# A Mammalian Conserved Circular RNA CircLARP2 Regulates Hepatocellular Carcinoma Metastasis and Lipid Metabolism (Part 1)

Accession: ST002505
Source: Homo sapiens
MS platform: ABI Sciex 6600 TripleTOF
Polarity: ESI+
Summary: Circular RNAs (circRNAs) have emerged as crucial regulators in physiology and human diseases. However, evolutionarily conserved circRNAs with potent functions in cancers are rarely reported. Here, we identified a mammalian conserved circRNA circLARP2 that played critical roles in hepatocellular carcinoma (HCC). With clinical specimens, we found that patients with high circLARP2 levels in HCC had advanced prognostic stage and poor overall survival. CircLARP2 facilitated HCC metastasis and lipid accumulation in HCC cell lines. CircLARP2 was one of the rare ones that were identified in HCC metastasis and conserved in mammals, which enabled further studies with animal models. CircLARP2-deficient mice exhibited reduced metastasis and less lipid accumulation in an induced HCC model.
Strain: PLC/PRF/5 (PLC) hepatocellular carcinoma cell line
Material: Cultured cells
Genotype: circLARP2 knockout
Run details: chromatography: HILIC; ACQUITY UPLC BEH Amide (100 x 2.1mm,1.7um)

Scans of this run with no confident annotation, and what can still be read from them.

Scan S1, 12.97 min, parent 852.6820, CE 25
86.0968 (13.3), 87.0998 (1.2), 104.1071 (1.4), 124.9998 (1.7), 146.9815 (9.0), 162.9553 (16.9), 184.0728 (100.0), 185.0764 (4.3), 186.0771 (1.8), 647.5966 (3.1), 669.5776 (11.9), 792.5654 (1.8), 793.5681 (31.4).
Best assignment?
Likely formula C50H94NO7P ([M+H]+, ion C50H95NO7P+). Class: Glycerophospholipids. A better scan would help confirm this. The spectrum may be mixed.
Fragment ions: 86.0968: C5H12N+; 184.0728: C5H15NO4P+

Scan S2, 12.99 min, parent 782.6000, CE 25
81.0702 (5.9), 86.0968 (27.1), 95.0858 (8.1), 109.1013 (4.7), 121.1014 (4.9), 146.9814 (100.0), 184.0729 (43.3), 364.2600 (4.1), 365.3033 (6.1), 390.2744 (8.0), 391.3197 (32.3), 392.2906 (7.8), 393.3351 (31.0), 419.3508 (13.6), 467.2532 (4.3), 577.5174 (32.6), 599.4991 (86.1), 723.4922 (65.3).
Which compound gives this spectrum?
Tentative composition C45H85NO7P+. The spectrum may be mixed.

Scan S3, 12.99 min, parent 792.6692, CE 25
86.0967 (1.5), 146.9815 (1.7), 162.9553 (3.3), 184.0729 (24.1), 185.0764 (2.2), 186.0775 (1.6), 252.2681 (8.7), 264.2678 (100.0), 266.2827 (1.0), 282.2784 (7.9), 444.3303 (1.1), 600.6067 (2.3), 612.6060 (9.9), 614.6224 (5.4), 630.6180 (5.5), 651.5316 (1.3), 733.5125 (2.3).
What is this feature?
Likely the lipid HexCer 42:2;O2 (C48H91NO8, [M+H-H2O]+).
Fragment ions: 184.0729: C9H12O4+•; 252.2681: C17H34N+; 264.2678: C18H34N+; 282.2784: C18H36NO+; 614.6224: C42H80NO+; 630.6180: C42H80NO2+

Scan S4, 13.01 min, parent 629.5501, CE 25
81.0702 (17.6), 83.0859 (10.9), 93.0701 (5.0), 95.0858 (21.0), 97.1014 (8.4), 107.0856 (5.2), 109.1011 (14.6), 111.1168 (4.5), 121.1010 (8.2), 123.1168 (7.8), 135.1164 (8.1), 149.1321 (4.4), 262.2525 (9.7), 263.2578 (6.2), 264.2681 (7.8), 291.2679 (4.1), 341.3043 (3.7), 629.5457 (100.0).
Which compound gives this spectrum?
Small ions: 149.1321 C11H17+, 135.1164 C10H15+, 123.1168 C9H15+, 121.1010 C9H13+, 111.1168 C8H15+, 109.1011 C8H13+, 107.0856 C8H11+, 97.1014 C7H13+, 95.0858 C7H11+, 93.0701 C7H9+, 83.0859 C6H11+, 81.0702 C6H9+.

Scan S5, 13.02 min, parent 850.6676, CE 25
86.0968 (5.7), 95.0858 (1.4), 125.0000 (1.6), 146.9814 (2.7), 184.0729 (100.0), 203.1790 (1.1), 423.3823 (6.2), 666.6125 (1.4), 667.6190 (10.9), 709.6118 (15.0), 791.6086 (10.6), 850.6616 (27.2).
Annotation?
Tentatively the lipid PC O-42:5 (C50H92NO7P, [M+H]+).
Fragment ions: 86.0968: C5H12N+; 184.0729: C5H15NO4P+; 423.3823: C27H51O3+; 667.6190: C49H79+; 850.6616: C50H93NO7P+ precursor

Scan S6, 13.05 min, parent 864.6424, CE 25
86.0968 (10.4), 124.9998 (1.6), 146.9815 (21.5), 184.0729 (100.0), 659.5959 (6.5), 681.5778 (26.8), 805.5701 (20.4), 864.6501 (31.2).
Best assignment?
Tentative composition C48H92NNaO8P+. A better scan would help confirm this. The spectrum may be mixed.
Fragment ions: 86.0968: C5H12N+; 146.9815: C2H5NaO4P+; 805.5701: C45H83NaO8P+; 864.6501: C48H92NNaO8P+ precursor

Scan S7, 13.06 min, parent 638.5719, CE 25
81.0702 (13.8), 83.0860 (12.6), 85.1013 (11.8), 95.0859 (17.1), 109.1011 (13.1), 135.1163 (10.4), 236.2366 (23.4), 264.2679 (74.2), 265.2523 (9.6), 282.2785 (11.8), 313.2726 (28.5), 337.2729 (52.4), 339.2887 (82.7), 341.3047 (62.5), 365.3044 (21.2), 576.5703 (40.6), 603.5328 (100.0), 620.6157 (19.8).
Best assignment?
Composition C39H76NO5+; not identified further.
Fragment ions: 81.0702: C6H9+; 83.0860: C6H11+; 85.1013: C6H13+; 95.0859: C7H11+; 109.1011: C8H13+; 135.1163: C10H15+; 236.2366: C16H30N+; 264.2679: C18H34N+; 265.2523: C18H33O+; 282.2785: C18H36NO+; 337.2729: C21H37O3+; 339.2887: C21H39O3+; 341.3047: C21H41O3+; 365.3044: C23H41O3+; 576.5703: C38H74NO2+

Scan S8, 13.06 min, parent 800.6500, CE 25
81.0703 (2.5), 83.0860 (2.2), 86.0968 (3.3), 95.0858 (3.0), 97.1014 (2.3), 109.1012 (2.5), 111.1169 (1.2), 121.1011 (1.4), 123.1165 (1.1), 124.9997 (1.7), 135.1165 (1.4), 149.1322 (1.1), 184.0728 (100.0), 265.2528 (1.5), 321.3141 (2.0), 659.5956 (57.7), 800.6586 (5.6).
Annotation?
Likely the lipid PC O-38:2 (C46H90NO7P, [M+H]+). The spectrum may be mixed.
Fragment ions: 184.0728: C5H15NO4P+; 659.5956: C43H79O4+; 800.6586: C46H91NO7P+ precursor

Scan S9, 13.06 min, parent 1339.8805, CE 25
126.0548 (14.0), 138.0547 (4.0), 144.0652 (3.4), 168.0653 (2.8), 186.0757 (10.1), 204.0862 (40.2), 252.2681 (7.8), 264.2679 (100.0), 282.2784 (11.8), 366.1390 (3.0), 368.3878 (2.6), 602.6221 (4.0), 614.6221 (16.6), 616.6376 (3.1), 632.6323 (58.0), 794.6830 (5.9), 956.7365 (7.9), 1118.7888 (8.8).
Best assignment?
[M+H]+ of C68H126N2O23; a weak lead is GA1 d18:1/24:0, CCCCCCCCCCCCCC=CC(O)C(COC1OC(CO)C(OC2OC(CO)C(OC3OC(CO)C(O)C(OC4OC(CO)C(O)C(O)C4O)C3NC(C)=O)C(O)C2O)C(O)C1O)NC(=O)CCCCCCCCCCCCCCCCCCCCCCC or something close to it. Class: Sphingolipids.
Possible structures for C68H126N2O23 [M+H]+ (probability): Gb4Cer d18:1/24:0, CCCCCCCCCCCCCC=CC(O)C(COC1OC(CO)C(OC2OC(CO)C(OC3OC(CO)C(O)C(OC4OC(CO)C(O)C(O)C4NC(C)=O)C3O)C(O)C2O)C(O)C1O)NC(=O)CCCCCCCCCCCCCCCCCCCCCCC (0.09); GA1 d18:1/24:0, CCCCCCCCCCCCCC=CC(O)C(COC1OC(CO)C(OC2OC(CO)C(OC3OC(CO)C(O)C(OC4OC(CO)C(O)C(O)C4O)C3NC(C)=O)C(O)C2O)C(O)C1O)NC(=O)CCCCCCCCCCCCCCCCCCCCCCC (0.03); other (0.88)
Fragment ions: 126.0548: C6H8NO2+; 186.0757: C8H12NO4+; 204.0862: C8H14NO5+; 252.2681: C17H34N+; 264.2679: C18H34N+; 282.2784: C18H36NO+

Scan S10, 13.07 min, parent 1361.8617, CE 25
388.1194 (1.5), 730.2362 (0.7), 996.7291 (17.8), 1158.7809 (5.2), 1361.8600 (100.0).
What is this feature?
Tentative composition C68H126N2NaO23+.

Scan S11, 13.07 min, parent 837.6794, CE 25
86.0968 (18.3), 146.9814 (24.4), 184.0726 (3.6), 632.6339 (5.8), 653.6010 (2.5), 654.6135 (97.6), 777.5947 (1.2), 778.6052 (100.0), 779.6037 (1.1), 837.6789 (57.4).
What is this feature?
Composition C47H95N2NaO6P+; not identified further.

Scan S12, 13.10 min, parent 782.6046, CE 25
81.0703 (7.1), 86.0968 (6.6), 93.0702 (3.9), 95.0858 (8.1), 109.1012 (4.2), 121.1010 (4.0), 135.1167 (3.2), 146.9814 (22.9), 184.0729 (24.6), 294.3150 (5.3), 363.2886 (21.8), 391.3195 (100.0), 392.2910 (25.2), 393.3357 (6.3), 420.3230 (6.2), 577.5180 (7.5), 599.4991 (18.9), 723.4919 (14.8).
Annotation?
Composition C45H85NO7P+; not identified further.

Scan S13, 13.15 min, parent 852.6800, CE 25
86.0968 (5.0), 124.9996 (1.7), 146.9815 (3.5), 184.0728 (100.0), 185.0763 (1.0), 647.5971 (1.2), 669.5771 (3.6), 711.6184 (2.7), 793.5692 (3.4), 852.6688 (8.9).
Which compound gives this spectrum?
Likely formula C50H94NO7P ([M+H]+, ion C50H95NO7P+). Class: Glycerophospholipids.
Fragment ions: 86.0968: C5H12N+; 184.0728: C5H15NO4P+

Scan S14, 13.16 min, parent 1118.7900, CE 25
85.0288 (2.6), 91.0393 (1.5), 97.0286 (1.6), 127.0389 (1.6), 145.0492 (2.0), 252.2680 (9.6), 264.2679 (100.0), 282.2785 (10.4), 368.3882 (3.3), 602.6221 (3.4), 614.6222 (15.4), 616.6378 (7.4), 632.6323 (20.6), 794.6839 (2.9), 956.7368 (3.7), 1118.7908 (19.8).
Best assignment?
[M+H-H2O]+ of C60H113NO18; a weak lead is CCCCCCCCCCCCCC=CC(O)C(COC1OC(CO)C(OC2OC(CO)C(OC3OC(CO)C(O)C(O)C3O)C(O)C2O)C(O)C1O)NC(=O)CCCCCCCCCCCCCCCCCCCCCCC or something close to it.
Possible structures for C60H113NO18 [M+H-H2O]+ (probability): CCCCCCCCCCCCCC=CC(O)C(COC1OC(CO)C(OC2OC(CO)C(OC3OC(CO)C(O)C(O)C3O)C(O)C2O)C(O)C1O)NC(=O)CCCCCCCCCCCCCCCCCCCCCCC (0.25); CCCCCCCCCCCCCC=CC(O)C(COC1OC(CO)C(O)C(OC2OC(CO)C(O)C(O)C2O)C1OC1OC(CO)C(O)C(O)C1O)NC(=O)CCCCCCCCCCCCCCCCCCCCCCC (0.07); CCCCCCCCCCCCCC=CC(O)C(COC1OC(COC2OC(CO)C(OC3OC(CO)C(O)C(O)C3O)C(O)C2O)C(O)C(O)C1O)NC(=O)CCCCCCCCCCCCCCCCCCCCCCC (0.06); iGb3Cer d18:1/24:0, CCCCCCCCCCCCCC=CC(O)C(COC1OC(CO)C(OC2OC(CO)C(O)C(OC3OC(CO)C(O)C(O)C3O)C2O)C(O)C1O)NC(=O)CCCCCCCCCCCCCCCCCCCCCCC (0.06); other (0.56)
Fragment ions: 252.2680: C17H34N+; 264.2679: C18H34N+; 282.2785: C18H36NO+; 616.6378: C42H82NO+; 1118.7908: C60H112NO17+ precursor

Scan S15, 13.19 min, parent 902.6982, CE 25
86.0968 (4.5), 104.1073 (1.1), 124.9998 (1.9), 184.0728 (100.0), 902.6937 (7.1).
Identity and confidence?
Likely formula C54H96NO7P ([M+H]+, ion C54H97NO7P+).
Fragment ions: 86.0968: C5H12N+; 184.0728: C5H15NO4P+; 902.6937: C54H97NO7P+ precursor

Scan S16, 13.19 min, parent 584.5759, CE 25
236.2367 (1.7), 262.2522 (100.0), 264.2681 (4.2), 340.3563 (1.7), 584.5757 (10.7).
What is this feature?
Tentative composition C40H74NO+. Another ion of the same compound would help confirm this.
Fragment ions: 262.2522: C18H32N+; 264.2681: C18H34N+; 584.5757: C40H74NO+ precursor

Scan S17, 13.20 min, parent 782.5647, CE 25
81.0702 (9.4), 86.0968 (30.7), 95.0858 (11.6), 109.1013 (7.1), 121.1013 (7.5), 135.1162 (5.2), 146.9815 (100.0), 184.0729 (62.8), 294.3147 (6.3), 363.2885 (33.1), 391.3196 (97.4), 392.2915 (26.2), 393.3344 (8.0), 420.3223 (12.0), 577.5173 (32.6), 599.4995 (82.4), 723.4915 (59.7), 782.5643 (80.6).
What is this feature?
Likely the lipid PC 34:1 (C42H82NO8P, [M+Na]+). Another ion of the same compound would help confirm this. The spectrum may be mixed.
Fragment ions: 81.0702: C6H9+; 86.0968: C5H12N+; 95.0858: C7H11+; 109.1013: C8H13+; 121.1013: C9H13+; 135.1162: C10H15+; 146.9815: C2H5NaO4P+; 294.3147: C20H40N+; 363.2885: C23H39O3+; 391.3196: C23H44NaO3+; 393.3344: C23H46NaO3+; 577.5173: C35H70NaO4+; 599.4995: C37H68NaO4+; 782.5643: C42H82NNaO8P+ precursor

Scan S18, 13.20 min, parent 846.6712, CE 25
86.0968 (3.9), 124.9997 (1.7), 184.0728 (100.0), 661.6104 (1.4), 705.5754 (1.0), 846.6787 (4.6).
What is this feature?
Tentative composition C49H94NNaO6P+. Another ion of the same compound would help confirm this.

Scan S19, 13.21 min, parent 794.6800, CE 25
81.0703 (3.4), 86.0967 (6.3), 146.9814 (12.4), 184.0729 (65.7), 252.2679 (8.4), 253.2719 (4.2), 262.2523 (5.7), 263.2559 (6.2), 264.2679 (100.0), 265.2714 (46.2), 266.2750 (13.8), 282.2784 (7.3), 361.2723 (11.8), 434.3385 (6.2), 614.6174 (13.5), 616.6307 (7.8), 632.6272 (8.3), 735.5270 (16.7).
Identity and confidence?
Neutral losses: C6H12O6 to 614.6174. Small ions: 86.0967 C5H12N+.

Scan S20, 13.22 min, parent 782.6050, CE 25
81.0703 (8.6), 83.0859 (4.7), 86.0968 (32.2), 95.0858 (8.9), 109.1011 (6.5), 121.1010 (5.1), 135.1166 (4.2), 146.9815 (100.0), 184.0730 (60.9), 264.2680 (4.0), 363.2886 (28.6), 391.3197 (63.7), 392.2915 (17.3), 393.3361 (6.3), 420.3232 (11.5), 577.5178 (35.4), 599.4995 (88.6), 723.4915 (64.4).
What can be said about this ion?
Tentative composition C45H85NO7P+.

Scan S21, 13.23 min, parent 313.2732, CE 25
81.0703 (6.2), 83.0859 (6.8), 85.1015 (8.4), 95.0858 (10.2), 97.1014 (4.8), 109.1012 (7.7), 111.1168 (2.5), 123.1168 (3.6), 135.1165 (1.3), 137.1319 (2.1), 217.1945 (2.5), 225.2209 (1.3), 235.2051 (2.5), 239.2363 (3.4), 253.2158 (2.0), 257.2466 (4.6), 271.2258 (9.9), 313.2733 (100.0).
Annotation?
Likely the lipid MG 16:0 (C19H38O4, [M+H-H2O]+).
Fragment ions: 81.0703: C6H9+; 83.0859: C6H11+; 85.1015: C6H13+; 95.0858: C7H11+; 97.1014: C7H13+; 109.1012: C8H13+; 111.1168: C8H15+; 123.1168: C9H15+; 135.1165: C10H15+; 137.1319: C10H17+; 217.1945: C16H25+; 225.2209: C15H29O+; 235.2051: C16H27O+; 239.2363: C16H31O+; 253.2158: C16H29O2+; 313.2733: C19H37O3+ precursor

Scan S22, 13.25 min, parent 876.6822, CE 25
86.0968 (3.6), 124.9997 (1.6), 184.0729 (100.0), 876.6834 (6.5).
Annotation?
Likely the lipid PC O-44:6 (C52H94NO7P, [M+H]+).
Fragment ions: 184.0729: C5H15NO4P+; 876.6834: C52H95NO7P+ precursor

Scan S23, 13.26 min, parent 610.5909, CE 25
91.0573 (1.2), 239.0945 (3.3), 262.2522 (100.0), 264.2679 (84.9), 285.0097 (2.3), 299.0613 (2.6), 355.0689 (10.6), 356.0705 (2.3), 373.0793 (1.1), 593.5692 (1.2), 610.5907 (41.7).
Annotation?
Tentative composition C42H76NO+.
Fragment ions: 262.2522: C18H32N+; 264.2679: C18H34N+; 610.5907: C42H76NO+ precursor

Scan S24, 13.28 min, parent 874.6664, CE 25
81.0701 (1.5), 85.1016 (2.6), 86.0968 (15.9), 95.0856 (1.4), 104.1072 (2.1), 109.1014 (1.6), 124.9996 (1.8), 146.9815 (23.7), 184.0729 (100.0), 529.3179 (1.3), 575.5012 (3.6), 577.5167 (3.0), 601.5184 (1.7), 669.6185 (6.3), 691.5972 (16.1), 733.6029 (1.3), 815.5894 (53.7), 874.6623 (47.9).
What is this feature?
Tentative composition C52H93NO7P+. Another ion of the same compound would help confirm this.
Fragment ions: 86.0968: C5H12N+; 184.0729: C5H15NO4P+; 669.6185: C45H81O3+; 874.6623: C52H93NO7P+ precursor

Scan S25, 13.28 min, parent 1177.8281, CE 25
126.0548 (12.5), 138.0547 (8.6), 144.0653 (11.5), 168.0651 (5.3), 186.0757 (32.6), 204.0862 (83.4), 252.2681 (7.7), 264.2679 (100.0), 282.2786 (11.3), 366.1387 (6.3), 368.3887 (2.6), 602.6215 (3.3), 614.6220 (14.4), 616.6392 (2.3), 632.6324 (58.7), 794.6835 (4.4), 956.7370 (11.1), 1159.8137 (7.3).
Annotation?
[M+H]+ of C62H116N2O18; a weak lead is CCCCCCCCCCCCCC=CC(O)C(COC1OC(CO)C(OC2OC(CO)C(O)C(OC3OC(CO)C(O)C(O)C3NC(C)=O)C2O)C(O)C1O)NC(=O)CCCCCCCCCCCCCCCCCCCCCCC or something close to it.
Possible structures for C62H116N2O18 [M+H]+ (probability): CCCCCCCCCCCCCC=CC(O)C(COC1OC(CO)C(OC2OC(CO)C(O)C(OC3OC(CO)C(O)C(O)C3NC(C)=O)C2O)C(O)C1O)NC(=O)CCCCCCCCCCCCCCCCCCCCCCC (0.21); GA2 d18:1/24:0, CCCCCCCCCCCCCC=CC(O)C(COC1OC(CO)C(OC2OC(CO)C(OC3OC(CO)C(O)C(O)C3NC(C)=O)C(O)C2O)C(O)C1O)NC(=O)CCCCCCCCCCCCCCCCCCCCCCC (0.11); other (0.68)
Fragment ions: 126.0548: C6H8NO2+; 138.0547: C7H8NO2+; 144.0653: C6H10NO3+; 168.0651: C8H10NO3+; 186.0757: C8H12NO4+; 204.0862: C8H14NO5+; 252.2681: C17H34N+; 264.2679: C18H34N+; 282.2786: C18H36NO+; 366.1387: C14H24NO10+
